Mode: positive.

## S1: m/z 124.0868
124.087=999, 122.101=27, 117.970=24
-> Composition C6H10N3+; not identified further. This scan alone may not settle the call. tR 8.4 min.

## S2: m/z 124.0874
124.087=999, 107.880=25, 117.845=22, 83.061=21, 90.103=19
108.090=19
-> Best ion formula, uncertain: C6H10N3+. tR 8.6 min.

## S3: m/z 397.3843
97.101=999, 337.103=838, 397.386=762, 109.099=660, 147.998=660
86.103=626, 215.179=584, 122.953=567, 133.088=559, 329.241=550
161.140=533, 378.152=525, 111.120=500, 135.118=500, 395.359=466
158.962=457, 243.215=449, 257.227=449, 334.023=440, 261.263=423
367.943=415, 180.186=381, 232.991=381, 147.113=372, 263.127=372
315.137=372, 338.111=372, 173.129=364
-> Small ions: 161.140 C6H17N4O+, 97.101 C7H13+. tR 8.6 min.

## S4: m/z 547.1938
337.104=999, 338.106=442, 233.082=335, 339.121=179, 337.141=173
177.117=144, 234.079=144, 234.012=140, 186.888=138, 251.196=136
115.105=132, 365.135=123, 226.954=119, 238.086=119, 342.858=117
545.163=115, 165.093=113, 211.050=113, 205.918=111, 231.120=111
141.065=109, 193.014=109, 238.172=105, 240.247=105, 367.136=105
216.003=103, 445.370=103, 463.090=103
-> Small ions: 141.065 C6H9N2O2+. tR 8.6 min.

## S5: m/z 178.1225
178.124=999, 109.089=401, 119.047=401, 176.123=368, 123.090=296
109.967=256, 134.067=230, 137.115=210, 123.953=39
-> Best ion formula, uncertain: C11H16NO+. This scan alone may not settle the call. tR 8.7 min.

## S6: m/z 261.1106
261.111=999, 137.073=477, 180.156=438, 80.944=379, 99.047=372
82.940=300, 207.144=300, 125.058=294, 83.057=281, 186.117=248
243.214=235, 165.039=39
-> Composition C13H18NaO4+; not identified further. This ion alone may not settle the call. tR 8.7 min.

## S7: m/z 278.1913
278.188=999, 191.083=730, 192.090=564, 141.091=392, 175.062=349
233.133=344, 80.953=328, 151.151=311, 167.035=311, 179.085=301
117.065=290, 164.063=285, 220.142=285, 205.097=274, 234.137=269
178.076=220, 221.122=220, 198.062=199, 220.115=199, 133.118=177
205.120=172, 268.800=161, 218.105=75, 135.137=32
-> Neutral losses: C2H7N to 233.133. tR 8.8 min.

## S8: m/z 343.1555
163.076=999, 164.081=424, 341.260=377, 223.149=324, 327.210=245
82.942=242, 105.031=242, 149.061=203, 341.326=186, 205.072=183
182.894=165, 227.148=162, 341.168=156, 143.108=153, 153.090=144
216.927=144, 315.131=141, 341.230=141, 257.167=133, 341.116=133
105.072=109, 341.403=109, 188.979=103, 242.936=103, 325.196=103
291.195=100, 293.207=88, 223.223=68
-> Likely Di(propylene glycol) dibenzoate, CC(COCC(C)OC(=O)c1ccccc1)OC(=O)c1ccccc1 or a close isomer (C20H22O5, [M+H]+). Some main peaks are unassigned, so the spectrum may be mixed. tR 9.0 min.

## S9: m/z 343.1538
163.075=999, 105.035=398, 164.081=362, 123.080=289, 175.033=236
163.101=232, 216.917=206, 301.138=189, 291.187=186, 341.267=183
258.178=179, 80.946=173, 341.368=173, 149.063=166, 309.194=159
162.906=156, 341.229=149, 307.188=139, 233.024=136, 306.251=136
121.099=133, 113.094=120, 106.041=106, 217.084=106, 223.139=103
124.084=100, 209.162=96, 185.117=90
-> Tentatively Di(propylene glycol) dibenzoate, CC(COCC(C)OC(=O)c1ccccc1)OC(=O)c1ccccc1 or a related isomer (C20H22O5, [M+H]+). Some main peaks are unassigned, so the spectrum may be mixed. tR 9.6 min.

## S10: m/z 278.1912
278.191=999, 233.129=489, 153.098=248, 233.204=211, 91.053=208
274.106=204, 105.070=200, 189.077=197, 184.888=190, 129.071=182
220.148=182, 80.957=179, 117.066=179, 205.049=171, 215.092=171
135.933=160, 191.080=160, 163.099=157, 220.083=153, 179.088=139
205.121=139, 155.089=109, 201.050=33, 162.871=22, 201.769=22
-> Composition C20H24N+; not identified further. Some main peaks are unassigned, so the spectrum may be mixed. tR 9.9 min.

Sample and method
Organism: Homo sapiens
Instrument: maXis
Study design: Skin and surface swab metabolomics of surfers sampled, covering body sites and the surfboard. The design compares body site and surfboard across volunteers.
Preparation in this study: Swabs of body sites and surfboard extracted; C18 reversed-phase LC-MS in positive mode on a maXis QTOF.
Sample metadata: material: surfboard surface swab; method: C18 reversed phase, positive mode, maXis
Study: Surferbiome Ireland
MassIVE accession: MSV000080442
